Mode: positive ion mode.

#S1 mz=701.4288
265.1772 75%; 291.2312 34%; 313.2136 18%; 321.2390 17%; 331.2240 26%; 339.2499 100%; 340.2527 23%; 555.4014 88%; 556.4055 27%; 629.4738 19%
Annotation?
No confident formula. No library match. Observed at 7.0 min.

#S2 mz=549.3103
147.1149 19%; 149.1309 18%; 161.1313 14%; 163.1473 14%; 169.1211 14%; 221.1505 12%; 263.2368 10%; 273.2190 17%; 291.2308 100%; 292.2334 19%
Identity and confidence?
By mass alone: 169.1211 C10H17O2+, 161.1313 C12H17+. No confident formula. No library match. Observed at 7.1 min.

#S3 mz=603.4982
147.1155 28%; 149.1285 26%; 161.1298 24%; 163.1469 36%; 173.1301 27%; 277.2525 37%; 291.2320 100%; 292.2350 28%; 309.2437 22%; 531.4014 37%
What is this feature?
Best ion formula, uncertain: C38H67O5+. Observed at 7.1 min.

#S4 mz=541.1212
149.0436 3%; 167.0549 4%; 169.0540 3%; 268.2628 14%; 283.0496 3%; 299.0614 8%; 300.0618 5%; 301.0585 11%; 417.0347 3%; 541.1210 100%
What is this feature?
By mass alone: 167.0549 C6H7N4O2+, 149.0436 C5H9O5+. No confident formula. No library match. Observed at 7.1 min.

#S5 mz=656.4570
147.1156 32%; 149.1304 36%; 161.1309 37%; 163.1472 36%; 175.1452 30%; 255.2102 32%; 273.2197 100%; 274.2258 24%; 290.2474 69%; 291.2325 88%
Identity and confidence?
By mass alone: 147.1156 C11H15+. No confident formula. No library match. Observed at 7.3 min.

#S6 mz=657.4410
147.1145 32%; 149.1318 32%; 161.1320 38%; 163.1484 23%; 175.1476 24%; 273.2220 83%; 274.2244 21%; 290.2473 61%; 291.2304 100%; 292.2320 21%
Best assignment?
By mass alone: 161.1320 C12H17+. No confident formula. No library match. Observed at 7.4 min.

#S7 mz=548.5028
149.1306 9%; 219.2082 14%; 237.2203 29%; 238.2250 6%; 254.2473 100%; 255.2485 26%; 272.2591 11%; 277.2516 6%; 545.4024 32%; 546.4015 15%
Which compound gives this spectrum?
Best ion formula, uncertain: C35H66NO3+. Observed at 7.7 min.

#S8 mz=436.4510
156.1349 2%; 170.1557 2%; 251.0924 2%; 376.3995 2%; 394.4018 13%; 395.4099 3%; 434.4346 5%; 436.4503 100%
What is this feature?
Best ion formula, uncertain: C29H58NO+. Observed at 7.9 min.
Peak formulas, by exact mass: 394.4018 C26H52NO+ loss of C3H6 | 436.4503 C29H58NO+ precursor

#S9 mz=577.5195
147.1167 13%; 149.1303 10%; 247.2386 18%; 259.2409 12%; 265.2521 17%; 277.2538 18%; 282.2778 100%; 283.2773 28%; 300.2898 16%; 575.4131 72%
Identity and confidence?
Best ion formula, uncertain: C37H69O4+. Some main peaks are unassigned, so the spectrum may be mixed. Observed at 8.1 min.

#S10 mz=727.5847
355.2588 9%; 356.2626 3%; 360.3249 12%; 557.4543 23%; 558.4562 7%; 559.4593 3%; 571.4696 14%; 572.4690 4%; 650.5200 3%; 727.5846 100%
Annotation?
Ion C44H80NaO6+, likely [M+Na]+ of C44H80O6; structure open. A better scan would help confirm this. Observed at 8.7 min.
Peak formulas, by exact mass: 355.2588 C22H36NaO2+ | 557.4543 C36H61O4+ | 571.4696 C37H63O4+ | 727.5846 C44H80NaO6+ precursor

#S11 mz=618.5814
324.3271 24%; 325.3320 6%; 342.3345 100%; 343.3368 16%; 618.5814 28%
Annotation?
Best ion formula, uncertain: C40H76NO3+. A better scan would help confirm this. Observed at 8.9 min.
Peak formulas, by exact mass: 342.3345 C21H44NO2+ | 618.5814 C40H76NO3+ precursor

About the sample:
Mass spectrometer: maXis
Study design: Synthetic mixtures of acyl esters were made by esterification with fatty acids of different chain lengths and analysed by LC-MS/MS to create reference MS/MS spectra. These spectra support reverse metabolomics searches of public data. No biological comparison is designed.
Sample metadata: run type: standard; material: synthetic acyl ester mixture with fatty acid C19:2; method: LC-MS/MS, maXis Q-ToF, positive mode
Project: Synthetic mixtures of acyl esters
Repository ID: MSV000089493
